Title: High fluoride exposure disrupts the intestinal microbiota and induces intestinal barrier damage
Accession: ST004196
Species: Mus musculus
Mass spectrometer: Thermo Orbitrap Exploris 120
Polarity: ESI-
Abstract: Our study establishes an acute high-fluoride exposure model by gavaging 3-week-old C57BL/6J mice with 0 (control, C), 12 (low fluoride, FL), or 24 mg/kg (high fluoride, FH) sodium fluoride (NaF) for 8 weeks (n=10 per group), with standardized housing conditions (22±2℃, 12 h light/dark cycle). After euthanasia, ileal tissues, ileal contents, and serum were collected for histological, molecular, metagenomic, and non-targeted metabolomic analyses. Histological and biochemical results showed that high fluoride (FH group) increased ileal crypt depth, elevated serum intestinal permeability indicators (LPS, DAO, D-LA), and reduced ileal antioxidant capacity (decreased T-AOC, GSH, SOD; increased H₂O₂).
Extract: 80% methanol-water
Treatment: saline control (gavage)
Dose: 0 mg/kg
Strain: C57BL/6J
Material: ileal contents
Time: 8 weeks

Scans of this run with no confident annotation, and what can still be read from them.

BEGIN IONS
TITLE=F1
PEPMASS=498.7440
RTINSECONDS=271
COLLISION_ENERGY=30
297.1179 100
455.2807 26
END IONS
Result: Reads as multiply charged ion. This ion alone may not settle the call. Estimated probability 0.90. The spectrum may be mixed.

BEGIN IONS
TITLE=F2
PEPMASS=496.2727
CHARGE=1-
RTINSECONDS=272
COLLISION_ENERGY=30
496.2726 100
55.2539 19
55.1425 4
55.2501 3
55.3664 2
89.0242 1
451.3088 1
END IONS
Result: Tentative composition C26H42NO6S-. This ion alone may not settle the call.

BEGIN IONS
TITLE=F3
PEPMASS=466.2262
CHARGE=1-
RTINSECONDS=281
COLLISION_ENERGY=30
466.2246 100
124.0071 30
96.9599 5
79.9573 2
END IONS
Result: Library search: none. Formula candidates: C24H36NO6S-, score 0.56. Top candidate: [M-H]- of C24H37NO6S. Under C24H36NO6S-: peaks explained: 124.0071 C2H6NO3S-, 96.9599 HO4S-.

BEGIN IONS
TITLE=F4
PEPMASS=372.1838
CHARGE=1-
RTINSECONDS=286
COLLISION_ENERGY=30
124.0071 100 C2H6NO3S-
372.1840 69 C18H30NO5S- (precursor)
END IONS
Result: Tentative composition C18H30NO5S-. This scan alone may not settle the call. Estimated probability 0.81.

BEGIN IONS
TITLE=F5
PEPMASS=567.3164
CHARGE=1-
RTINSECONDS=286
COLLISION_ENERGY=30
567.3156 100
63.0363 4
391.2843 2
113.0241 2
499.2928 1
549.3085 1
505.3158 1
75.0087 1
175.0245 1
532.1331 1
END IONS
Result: Ion formula C30H47O10-; adduct and structure open.

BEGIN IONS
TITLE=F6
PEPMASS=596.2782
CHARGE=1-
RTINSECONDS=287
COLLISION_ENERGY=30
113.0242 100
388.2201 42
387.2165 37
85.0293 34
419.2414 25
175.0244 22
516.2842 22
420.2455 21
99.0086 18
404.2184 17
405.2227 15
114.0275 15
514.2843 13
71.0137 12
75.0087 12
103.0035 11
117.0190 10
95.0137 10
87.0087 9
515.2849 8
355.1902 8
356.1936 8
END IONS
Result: Likely formula C30H44O12 ([M-H]-, ion C30H43O12-). What was isolated is the M+1 isotope of that ion. Estimated probability 0.92.

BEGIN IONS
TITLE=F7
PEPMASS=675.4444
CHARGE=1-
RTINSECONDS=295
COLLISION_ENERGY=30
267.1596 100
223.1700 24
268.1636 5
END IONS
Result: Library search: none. No formula scored well.

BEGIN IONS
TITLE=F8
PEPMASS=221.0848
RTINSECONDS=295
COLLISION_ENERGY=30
221.0849 100 C9H17O4S- (precursor)
96.9599 73 HO4S- loss of C9H16
END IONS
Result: Likely formula C9H18O4S ([M-H]-, ion C9H17O4S-). Likely class: Organic sulfuric acids and derivatives. Estimated probability 0.90.

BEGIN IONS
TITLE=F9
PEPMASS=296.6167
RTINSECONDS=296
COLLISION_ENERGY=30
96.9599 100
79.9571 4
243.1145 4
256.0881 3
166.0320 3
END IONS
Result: Reads as multiply charged ion. This ion alone may not settle the call. Estimated probability 0.90.

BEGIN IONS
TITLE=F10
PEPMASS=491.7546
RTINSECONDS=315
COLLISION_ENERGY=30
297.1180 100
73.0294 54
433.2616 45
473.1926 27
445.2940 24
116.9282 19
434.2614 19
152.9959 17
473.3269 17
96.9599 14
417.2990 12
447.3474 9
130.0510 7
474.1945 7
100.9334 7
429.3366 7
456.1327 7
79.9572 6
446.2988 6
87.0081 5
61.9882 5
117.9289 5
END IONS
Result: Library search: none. No formula scored well. The spectrum may be mixed.

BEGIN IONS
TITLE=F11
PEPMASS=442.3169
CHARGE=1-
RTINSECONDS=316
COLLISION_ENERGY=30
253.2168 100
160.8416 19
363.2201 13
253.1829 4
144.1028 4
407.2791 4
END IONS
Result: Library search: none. Formula candidates: C24H44NO6-, score 0.74. Under C24H44NO6-: assigned ions: 253.2168 C16H29O2-, 144.1028 C7H14NO2-.

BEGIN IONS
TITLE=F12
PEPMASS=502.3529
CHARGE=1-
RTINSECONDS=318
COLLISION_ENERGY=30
502.3548 100 C30H48NO5- (precursor)
130.0872 13 C6H12NO2-
467.1665 3
277.2182 2
116.9288 1
458.3660 1
457.3025 1
264.2559 1
298.1176 1
END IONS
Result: Tentative composition C30H48NO5-. Likely class: Steroids and steroid derivatives. Estimated probability 0.51.
Ranked candidates for C30H49NO5 [M-H]-: CC(C)CC(NC(=O)CCC(C)C1CCC2C3CCC4CC(=O)CCC4(C)C3CC(O)C12C)C(=O)O (in silico), p=0.05; 7-oxoisoleucinolithocholic acid, CCC(C)C(NC(=O)CCC(C)C1CCC2C3C(=O)CC4CC(O)CCC4(C)C3CCC12C)C(=O)O, p=0.05; 7-oxoleucinolithocholic acid, CC(C)CC(NC(=O)CCC(C)C1CCC2C3C(=O)CC4CC(O)CCC4(C)C3CCC12C)C(=O)O, p=0.03; something else, p=0.87

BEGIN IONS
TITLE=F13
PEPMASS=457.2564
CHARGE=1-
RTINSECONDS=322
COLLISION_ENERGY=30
389.2685 100 C24H37O4- loss of CHNaO2
457.2567 67 C25H38NaO6- (precursor)
328.1757 4
395.2954 3
END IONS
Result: Tentative composition C25H38NaO6-. This ion alone may not settle the call. Estimated probability 0.78.

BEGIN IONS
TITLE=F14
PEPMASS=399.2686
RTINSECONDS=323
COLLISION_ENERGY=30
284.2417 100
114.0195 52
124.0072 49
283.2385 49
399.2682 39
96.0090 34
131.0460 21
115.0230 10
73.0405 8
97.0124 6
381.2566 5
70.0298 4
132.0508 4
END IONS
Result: Ion formula C20H36N3O5-; adduct and structure open. What was isolated is the M+1 isotope of that ion.

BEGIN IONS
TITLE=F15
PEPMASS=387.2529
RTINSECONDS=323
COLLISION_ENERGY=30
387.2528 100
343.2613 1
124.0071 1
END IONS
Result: Tentative composition C24H35O4-. This scan alone may not settle the call.

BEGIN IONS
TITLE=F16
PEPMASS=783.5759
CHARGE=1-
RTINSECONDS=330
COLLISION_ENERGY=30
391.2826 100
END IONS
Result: Tentative composition C48H79O8-. This ion alone may not settle the call.

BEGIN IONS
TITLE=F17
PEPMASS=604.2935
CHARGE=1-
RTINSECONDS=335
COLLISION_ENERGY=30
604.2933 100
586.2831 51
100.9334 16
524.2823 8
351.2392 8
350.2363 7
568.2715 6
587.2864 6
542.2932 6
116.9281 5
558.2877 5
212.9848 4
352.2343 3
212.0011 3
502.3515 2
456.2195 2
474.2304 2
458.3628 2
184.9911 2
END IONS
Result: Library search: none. No formula scored well. Precursor loses H2O to 586.2831, 2 H2O to 568.2715, CH2O2 to 558.2877.

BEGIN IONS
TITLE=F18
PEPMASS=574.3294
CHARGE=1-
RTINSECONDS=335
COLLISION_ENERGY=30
538.3524 100 C33H48NO5- loss of HCl
539.3547 6
164.0709 4
END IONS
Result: [M+Cl]- of C33H49NO5; probably Phenylalanine conjugated chenodeoxycholic acid, CC(CCC(=O)NC(Cc1ccccc1)C(=O)O)C1CCC2C3C(O)CC4CC(O)CCC4(C)C3CCC12C or a near isomer. Likely class: Steroids and steroid derivatives. This ion alone may not settle the call. Estimated probability 0.73.

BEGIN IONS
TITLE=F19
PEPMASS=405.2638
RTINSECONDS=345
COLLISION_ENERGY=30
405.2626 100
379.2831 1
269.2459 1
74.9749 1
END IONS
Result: Ion formula C24H37O5-; adduct and structure open. This scan alone may not settle the call.

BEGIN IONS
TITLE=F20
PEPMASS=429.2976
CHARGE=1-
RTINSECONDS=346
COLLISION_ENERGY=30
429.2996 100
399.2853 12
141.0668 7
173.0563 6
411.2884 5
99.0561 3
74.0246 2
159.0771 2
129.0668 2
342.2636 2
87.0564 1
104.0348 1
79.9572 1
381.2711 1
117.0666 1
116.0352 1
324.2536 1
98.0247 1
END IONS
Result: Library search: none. No formula scored well.

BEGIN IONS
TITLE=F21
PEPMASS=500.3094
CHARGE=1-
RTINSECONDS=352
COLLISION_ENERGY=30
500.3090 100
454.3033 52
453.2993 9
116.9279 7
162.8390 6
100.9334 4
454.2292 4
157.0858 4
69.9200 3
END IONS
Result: Tentative composition C30H43O6-. What was isolated is the M+1 isotope of that ion.

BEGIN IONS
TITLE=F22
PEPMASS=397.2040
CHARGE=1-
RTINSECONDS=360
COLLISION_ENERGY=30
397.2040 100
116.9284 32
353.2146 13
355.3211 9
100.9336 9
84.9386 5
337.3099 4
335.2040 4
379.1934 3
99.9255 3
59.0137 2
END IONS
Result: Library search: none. No formula scored well. Precursor loses CO2 to 353.2146.
